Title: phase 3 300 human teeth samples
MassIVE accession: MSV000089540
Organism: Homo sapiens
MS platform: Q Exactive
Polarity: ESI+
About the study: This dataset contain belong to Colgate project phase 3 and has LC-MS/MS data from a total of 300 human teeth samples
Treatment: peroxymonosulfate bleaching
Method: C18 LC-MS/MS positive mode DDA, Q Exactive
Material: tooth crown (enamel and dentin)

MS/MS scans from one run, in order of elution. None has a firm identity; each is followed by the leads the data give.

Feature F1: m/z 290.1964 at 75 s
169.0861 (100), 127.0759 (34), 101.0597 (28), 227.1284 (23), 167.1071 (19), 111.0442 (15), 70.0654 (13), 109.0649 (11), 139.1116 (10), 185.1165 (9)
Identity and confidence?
Ion formula probably C14H28NO5+.
Peaks:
- m/z 101.0597 C5H9O2+
- m/z 109.0649 C7H9O+
- m/z 111.0442 C6H7O2+
- m/z 127.0759 C7H11O2+
- m/z 139.1116 C9H15O+
- m/z 227.1284 C12H19O4+ (C2H9NO lost)

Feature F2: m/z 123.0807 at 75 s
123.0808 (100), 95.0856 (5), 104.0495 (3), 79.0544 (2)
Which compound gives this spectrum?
Likely formula C8H10O ([M+H]+, ion C8H11O+).
Chance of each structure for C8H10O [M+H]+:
- 2,3-dimethylidenehex-4-enal, C=C(C=O)C(=C)C=CC (9%)
- 2-ethylidene-3-methylidenepent-4-enal, C=CC(=C)C(C=O)=CC (8%)
- 3,4-dimethyl-7-oxabicyclo[2.2.1]hepta-1(6),2-diene, CC1=CC2=CCC1(C)O2 (4%)
- not listed (79%)
Peaks:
- m/z 79.0544 C6H7+ (C2H4O lost)
- m/z 95.0856 C7H11+ (CO lost)

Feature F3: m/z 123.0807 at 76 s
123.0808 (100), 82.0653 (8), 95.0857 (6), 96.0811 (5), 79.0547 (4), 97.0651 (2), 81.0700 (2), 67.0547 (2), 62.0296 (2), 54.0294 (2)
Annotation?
Likely formula C8H10O ([M+H]+, ion C8H11O+).
Peaks:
- m/z 67.0547 C5H7+ (C3H4O lost)
- m/z 79.0547 C6H7+ (C2H4O lost)
- m/z 81.0700 C6H9+ (C2H2O lost)
- m/z 95.0857 C7H11+ (CO lost)
- m/z 97.0651 C6H9O+ (C2H2 lost)

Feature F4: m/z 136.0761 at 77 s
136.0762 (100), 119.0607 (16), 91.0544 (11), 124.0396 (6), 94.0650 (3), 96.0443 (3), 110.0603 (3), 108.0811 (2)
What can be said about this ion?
Composition C8H10NO+; not identified further.
Peaks:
- m/z 91.0544 C7H7+ (CH3NO lost)
- m/z 94.0650 C6H8N+ (C2H2O lost)
- m/z 96.0443 C5H6NO+ (C3H4 lost)
- m/z 108.0811 C7H10N+ (CO lost)
- m/z 110.0603 C6H8NO+ (C2H2 lost)
- m/z 136.0762 precursor

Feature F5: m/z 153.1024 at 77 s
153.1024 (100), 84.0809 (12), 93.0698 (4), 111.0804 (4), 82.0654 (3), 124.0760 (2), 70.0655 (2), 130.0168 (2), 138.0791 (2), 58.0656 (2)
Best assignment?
Likely formula C8H12N2O ([M+H]+, ion C8H13N2O+).
Peaks:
- m/z 58.0656 C3H8N+ (C5H5NO lost)
- m/z 70.0655 C4H8N+ (C4H5NO lost)
- m/z 82.0654 C5H8N+ (C3H5NO lost)
- m/z 84.0809 C5H10N+ (C3H3NO lost)
- m/z 93.0698 C7H9+ (CH4N2O lost)
- m/z 111.0804 C7H11O+ (CH2N2 lost)
- m/z 124.0760 C7H10NO+ (CH3N lost)
- m/z 138.0791 C7H10N2O+•
- m/z 153.1024 precursor

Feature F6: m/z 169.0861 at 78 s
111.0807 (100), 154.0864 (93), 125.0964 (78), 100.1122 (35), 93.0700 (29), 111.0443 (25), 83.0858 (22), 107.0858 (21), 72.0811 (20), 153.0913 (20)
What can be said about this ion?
Mass differences fit CO2 to 125.0964, C3H2O3 to 83.0858. Low-mass fragments fit 125.0964 C8H13O+, 111.0807 C7H11O+, 111.0443 C6H7O2+, 107.0858 C8H11+, 93.0700 C7H9+, 83.0858 C6H11+.

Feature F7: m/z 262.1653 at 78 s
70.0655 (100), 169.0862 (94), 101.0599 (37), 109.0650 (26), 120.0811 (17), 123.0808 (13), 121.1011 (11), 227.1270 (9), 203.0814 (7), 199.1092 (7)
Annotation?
Ion formula probably C12H24NO5+.
Peaks:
- m/z 101.0599 C5H9O2+
- m/z 109.0650 C7H9O+
- m/z 121.1011 C9H13+
- m/z 169.0862 C9H13O3+ (C3H11NO2 lost)

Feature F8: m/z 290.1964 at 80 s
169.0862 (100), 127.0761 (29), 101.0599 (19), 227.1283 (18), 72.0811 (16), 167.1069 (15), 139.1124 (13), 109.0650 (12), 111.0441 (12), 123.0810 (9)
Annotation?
Ion formula probably C14H28NO5+.
Peaks:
- m/z 101.0599 C5H9O2+
- m/z 109.0650 C7H9O+
- m/z 111.0441 C6H7O2+
- m/z 127.0761 C7H11O2+
- m/z 139.1124 C9H15O+
- m/z 227.1283 C12H19O4+ (C2H9NO lost)

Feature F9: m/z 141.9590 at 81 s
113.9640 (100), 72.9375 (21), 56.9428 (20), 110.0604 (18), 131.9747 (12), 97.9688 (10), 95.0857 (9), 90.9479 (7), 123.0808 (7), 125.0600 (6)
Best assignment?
Likely iron adduct ion: FeC3H4NO2+.

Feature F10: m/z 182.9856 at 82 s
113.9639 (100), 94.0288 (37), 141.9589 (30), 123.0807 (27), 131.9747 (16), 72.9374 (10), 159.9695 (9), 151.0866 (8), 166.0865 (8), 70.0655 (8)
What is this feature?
Likely iron adduct ion: FeC5H7N2O2+.

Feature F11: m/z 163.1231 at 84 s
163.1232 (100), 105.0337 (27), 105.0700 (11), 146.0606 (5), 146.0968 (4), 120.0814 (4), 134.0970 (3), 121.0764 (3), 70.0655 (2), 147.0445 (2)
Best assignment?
Ion formula probably C10H15N2+.

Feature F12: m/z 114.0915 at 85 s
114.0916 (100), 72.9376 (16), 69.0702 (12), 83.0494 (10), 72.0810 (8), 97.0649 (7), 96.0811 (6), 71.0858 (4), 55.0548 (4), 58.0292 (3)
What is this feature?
Composition C6H12NO+; not identified further.
Peaks:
- m/z 55.0548 C4H7+ (C2H5NO lost)
- m/z 58.0292 C2H4NO+ (C4H8 lost)
- m/z 69.0702 C5H9+ (CH3NO lost)
- m/z 71.0858 C5H11+ (HNCO lost)
- m/z 72.0810 C4H10N+ (C2H2O lost)
- m/z 83.0494 C5H7O+ (CH5N lost)
- m/z 96.0811 C6H10N+ (H2O lost)
- m/z 97.0649 C6H9O+ (NH3 lost)
- m/z 114.0916 precursor

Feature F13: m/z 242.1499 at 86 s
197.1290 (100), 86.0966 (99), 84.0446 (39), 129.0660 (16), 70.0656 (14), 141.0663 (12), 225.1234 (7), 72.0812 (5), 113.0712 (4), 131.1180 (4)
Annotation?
Tentatively CC(C)CC1NC(=O)C(CCC(N)=O)NC1=O or a related isomer (C11H19N3O3, [M+H]+). Class: Carboxylic acids and derivatives.
Chance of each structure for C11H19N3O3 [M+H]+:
- CC(C)CC1NC(=O)C(CCC(N)=O)NC1=O (51%)
- CC(C)CC(NC(=O)C1CCC(=O)N1)C(N)=O (14%)
- not listed (35%)
Peaks:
- m/z 70.0656 C4H8N+
- m/z 72.0812 C4H10N+
- m/z 84.0446 C4H6NO+
- m/z 86.0966 C5H12N+
- m/z 113.0712 C5H9N2O+
- m/z 129.0660 C5H9N2O2+
- m/z 131.1180 C6H15N2O+
- m/z 141.0663 C6H9N2O2+
- m/z 197.1290 C10H17N2O2+ (CH3NO lost)
- m/z 225.1234 C11H17N2O3+ (NH3 lost)

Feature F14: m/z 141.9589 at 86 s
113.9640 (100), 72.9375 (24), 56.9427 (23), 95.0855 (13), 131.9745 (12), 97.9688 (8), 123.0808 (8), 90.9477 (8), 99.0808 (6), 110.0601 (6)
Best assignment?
Likely iron adduct ion: FeC3H4NO2+.

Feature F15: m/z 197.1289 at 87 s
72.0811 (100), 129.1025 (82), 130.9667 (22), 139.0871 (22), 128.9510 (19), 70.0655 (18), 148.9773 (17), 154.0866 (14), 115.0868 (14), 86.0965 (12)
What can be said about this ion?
Ion formula probably C10H17N2O2+.
Peaks:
- m/z 70.0655 C4H8N+
- m/z 72.0811 C4H10N+
- m/z 86.0965 C5H12N+
- m/z 115.0868 C5H11N2O+ (C5H6O lost)
- m/z 129.1025 C6H13N2O+ (C4H4O lost)
- m/z 139.0871 C7H11N2O+ (C3H6O lost)
- m/z 154.0866 C8H12NO2+ (C2H5N lost)

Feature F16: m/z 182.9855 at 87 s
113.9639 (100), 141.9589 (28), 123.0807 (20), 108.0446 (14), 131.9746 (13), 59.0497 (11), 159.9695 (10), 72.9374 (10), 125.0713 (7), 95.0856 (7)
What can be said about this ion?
Likely iron adduct ion: FeC5H7N2O2+.

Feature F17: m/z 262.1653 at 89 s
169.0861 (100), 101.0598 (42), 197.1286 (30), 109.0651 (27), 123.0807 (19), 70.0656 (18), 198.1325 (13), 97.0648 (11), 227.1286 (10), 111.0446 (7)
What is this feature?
Ion formula probably C12H24NO5+.
Peaks:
- m/z 97.0648 C6H9O+
- m/z 101.0598 C5H9O2+
- m/z 109.0651 C7H9O+
- m/z 111.0446 C6H7O2+
- m/z 169.0861 C9H13O3+ (C3H11NO2 lost)
- m/z 227.1286 C12H19O4+ (H2O + NH3 lost)

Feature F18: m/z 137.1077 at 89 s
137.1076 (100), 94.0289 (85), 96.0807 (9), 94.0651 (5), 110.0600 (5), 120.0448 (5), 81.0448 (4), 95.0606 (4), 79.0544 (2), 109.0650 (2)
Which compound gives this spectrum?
Ion formula probably C8H13N2+.

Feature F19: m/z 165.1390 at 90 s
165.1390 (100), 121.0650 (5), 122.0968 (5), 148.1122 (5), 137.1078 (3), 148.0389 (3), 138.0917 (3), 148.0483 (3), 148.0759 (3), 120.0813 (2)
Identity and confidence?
Ion formula probably C10H17N2+.

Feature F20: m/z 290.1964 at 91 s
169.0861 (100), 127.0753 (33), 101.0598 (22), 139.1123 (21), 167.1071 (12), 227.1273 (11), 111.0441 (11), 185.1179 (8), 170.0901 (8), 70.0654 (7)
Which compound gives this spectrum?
Ion formula probably C14H28NO5+. Some main peaks are unassigned, so the spectrum may be mixed.

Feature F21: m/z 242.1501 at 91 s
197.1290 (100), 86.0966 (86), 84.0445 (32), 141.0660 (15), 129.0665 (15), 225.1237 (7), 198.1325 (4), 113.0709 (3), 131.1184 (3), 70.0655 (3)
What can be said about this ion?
Tentatively CC(C)CC1NC(=O)C(CCC(N)=O)NC1=O or a related isomer (C11H19N3O3, [M+H]+). Class: Carboxylic acids and derivatives.
Chance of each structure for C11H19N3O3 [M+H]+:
- CC(C)CC1NC(=O)C(CCC(N)=O)NC1=O (51%)
- CC(C)CC(NC(=O)C1CCC(=O)N1)C(N)=O (14%)
- not listed (35%)
Peaks:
- m/z 84.0445 C4H6NO+
- m/z 86.0966 C5H12N+
- m/z 129.0665 C5H9N2O2+
- m/z 141.0660 C6H9N2O2+
- m/z 197.1290 C10H17N2O2+ (CH3NO lost)
- m/z 225.1237 C11H17N2O3+ (NH3 lost)

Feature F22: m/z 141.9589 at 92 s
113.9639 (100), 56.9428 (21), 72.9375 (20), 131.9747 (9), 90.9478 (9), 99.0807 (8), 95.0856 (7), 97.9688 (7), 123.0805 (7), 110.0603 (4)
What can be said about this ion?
Likely iron adduct ion: FeC3H4NO2+.

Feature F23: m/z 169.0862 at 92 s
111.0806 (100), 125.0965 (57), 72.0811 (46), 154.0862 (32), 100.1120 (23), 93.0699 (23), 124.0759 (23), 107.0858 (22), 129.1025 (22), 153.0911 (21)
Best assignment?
Mass differences fit CO2 to 125.0965. Low-mass fragments fit 125.0965 C8H13O+, 124.0759 C7H10NO+, 111.0806 C7H11O+, 107.0858 C8H11+, 93.0699 C7H9+.

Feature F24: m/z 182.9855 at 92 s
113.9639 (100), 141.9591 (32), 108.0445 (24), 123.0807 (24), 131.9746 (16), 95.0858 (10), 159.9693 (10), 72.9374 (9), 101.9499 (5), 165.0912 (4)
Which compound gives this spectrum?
Likely iron adduct ion: FeC5H7N2O2+.

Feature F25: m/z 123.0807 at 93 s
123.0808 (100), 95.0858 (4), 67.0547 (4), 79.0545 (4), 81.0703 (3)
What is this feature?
Likely formula C8H10O ([M+H]+, ion C8H11O+).
Chance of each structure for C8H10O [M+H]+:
- 2-Phenylethanol, OCCc1ccccc1 (15%)
- 2-Methylbenzyl alcohol, Cc1ccccc1CO (4%)
- 2,6-Xylenol, Cc1cccc(C)c1O (4%)
- 1-Phenylethanol, CC(O)c1ccccc1 (3%)
- not listed (74%)
Peaks:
- m/z 67.0547 C5H7+ (C3H4O lost)
- m/z 79.0545 C6H7+ (C2H4O lost)
- m/z 81.0703 C6H9+ (C2H2O lost)
- m/z 95.0858 C7H11+ (CO lost)

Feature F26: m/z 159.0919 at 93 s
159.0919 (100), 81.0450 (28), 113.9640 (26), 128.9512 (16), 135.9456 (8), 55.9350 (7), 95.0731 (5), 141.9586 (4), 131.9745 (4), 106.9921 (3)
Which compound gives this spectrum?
Likely formula C10H10N2 ([M+H]+, ion C10H11N2+).

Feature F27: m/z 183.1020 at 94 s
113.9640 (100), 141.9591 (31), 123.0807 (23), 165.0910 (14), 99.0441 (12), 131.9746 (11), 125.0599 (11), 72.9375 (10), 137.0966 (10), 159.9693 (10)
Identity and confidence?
Likely formula C10H14O3 ([M+H]+, ion C10H15O3+). Some main peaks are unassigned, so the spectrum may be mixed.

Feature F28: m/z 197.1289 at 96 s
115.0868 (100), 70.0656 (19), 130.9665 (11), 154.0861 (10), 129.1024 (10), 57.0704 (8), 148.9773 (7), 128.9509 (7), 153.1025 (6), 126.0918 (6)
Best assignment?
Ion formula probably C10H17N2O2+.
Peaks:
- m/z 57.0704 C4H9+
- m/z 70.0656 C4H8N+
- m/z 115.0868 C5H11N2O+ (C5H6O lost)
- m/z 126.0918 C7H12NO+ (C3H5NO lost)
- m/z 129.1024 C6H13N2O+ (C4H4O lost)
- m/z 153.1025 C8H13N2O+ (C2H4O lost)
- m/z 154.0861 C8H12NO2+ (C2H5N lost)

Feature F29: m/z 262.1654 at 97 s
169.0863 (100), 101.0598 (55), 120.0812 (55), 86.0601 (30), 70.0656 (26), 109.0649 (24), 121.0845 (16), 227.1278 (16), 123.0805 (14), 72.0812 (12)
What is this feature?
Ion formula probably C12H24NO5+.
Peaks:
- m/z 101.0598 C5H9O2+
- m/z 109.0649 C7H9O+
- m/z 169.0863 C9H13O3+ (C3H11NO2 lost)
- m/z 227.1278 C12H19O4+ (H2O + NH3 lost)

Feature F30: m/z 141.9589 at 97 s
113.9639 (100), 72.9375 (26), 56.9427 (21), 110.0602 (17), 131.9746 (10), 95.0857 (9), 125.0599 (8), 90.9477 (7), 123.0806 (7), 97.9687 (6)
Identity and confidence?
Likely iron adduct ion: FeC3H4NO2+.

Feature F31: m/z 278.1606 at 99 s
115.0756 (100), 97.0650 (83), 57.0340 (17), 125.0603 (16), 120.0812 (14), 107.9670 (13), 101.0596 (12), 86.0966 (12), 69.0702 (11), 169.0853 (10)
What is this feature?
Likely formula C12H20O6 ([M+NH4]+, ion C12H24NO6+).
Peaks:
- m/z 57.0340 C3H5O+
- m/z 69.0702 C5H9+
- m/z 97.0650 C6H9O+
- m/z 101.0596 C5H9O2+
- m/z 115.0756 C6H11O2+
- m/z 125.0603 C7H9O2+
- m/z 169.0853 C9H13O3+

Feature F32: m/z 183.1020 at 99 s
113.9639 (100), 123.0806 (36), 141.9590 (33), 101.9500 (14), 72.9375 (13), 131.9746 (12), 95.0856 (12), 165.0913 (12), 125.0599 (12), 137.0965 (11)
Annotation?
Mass differences fit H2O to 165.0913, CH2O2 to 137.0965. Low-mass fragments fit 137.0965 C9H13O+, 125.0599 C7H9O2+, 95.0856 C7H11+.

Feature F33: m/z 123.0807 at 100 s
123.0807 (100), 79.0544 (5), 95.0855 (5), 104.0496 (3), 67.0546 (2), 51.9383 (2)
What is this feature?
Likely formula C8H10O ([M+H]+, ion C8H11O+).
Chance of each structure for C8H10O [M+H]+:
- 1-methylcyclohexa-2,4-diene-1-carbaldehyde, CC1(C=O)C=CC=CC1 (5%)
- 4-ethenylhexa-1,4-dien-3-one, C=CC(=O)C(C=C)=CC (4%)
- 6-methylcyclohexa-2,4-diene-1-carbaldehyde, CC1C=CC=CC1C=O (3%)
- 4-methylbicyclo[3.1.0]hex-2-ene-6-carbaldehyde, CC1C=CC2C(C=O)C12 (3%)
- not listed (85%)
Peaks:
- m/z 67.0546 C5H7+ (C3H4O lost)
- m/z 79.0544 C6H7+ (C2H4O lost)
- m/z 95.0855 C7H11+ (CO lost)

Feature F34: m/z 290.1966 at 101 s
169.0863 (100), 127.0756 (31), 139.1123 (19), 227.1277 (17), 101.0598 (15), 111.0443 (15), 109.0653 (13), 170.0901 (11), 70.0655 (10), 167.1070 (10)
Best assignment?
Ion formula probably C14H28NO5+. Some main peaks are unassigned, so the spectrum may be mixed.
